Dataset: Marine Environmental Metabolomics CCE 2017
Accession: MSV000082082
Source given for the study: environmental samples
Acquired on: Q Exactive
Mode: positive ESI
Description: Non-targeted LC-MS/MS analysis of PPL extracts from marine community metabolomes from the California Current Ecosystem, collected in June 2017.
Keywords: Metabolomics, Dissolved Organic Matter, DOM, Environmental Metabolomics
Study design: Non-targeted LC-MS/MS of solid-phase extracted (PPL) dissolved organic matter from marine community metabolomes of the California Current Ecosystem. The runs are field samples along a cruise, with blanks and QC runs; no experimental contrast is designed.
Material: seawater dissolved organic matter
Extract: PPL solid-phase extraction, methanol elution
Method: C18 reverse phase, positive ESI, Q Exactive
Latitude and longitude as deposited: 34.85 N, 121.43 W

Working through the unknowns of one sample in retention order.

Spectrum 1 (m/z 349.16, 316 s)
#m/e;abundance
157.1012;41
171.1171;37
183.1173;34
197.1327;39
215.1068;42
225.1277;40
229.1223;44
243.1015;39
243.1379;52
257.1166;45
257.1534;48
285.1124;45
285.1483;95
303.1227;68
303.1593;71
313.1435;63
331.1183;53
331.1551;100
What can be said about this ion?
By mass alone: 171.1171 C13H15+. Formula: undetermined. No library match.

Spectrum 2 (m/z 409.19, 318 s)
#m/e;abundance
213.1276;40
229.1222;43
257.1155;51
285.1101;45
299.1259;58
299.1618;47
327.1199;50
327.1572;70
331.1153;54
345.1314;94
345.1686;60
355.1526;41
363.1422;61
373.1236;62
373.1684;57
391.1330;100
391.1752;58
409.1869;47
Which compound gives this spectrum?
Reads as calcium adduct ion (CaC17H36NO5Cl+).

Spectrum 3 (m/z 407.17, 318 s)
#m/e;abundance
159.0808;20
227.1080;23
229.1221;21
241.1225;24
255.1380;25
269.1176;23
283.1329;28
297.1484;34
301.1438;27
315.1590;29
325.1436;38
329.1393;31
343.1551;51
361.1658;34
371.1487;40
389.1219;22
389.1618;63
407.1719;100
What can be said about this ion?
Formula: undetermined. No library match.

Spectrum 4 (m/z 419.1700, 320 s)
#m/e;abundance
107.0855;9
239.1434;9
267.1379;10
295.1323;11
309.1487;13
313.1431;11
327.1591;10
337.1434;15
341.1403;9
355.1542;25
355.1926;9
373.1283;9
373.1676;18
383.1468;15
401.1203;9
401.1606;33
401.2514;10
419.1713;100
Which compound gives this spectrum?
By mass alone: 107.0855 C8H11+. Formula: undetermined. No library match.

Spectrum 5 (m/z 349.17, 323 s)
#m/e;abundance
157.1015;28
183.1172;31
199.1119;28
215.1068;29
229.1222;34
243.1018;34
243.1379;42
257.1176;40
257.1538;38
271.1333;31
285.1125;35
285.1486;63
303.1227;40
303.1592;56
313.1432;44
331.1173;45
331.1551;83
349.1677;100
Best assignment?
Formula: undetermined. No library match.

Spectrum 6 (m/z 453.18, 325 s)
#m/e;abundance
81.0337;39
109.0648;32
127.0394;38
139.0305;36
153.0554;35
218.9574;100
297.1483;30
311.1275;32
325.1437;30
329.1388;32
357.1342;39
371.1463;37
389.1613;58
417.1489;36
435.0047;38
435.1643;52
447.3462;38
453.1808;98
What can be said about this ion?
Reads as calcium adduct ion (CaC18H36NO7Cl+).

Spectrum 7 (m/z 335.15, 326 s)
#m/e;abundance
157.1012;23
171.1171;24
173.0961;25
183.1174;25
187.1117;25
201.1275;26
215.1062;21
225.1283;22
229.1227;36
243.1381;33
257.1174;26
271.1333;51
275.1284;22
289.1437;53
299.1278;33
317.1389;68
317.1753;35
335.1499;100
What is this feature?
By mass alone: 171.1171 C13H15+. Formula: undetermined. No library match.

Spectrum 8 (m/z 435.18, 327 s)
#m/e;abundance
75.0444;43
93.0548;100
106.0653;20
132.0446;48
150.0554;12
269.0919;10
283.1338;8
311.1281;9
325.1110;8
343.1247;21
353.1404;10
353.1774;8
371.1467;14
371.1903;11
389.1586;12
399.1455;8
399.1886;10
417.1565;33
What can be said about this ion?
By mass alone: 106.0653 C7H8N+, 93.0548 C3H9O3+, 75.0444 C3H7O2+. Formula: undetermined. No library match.
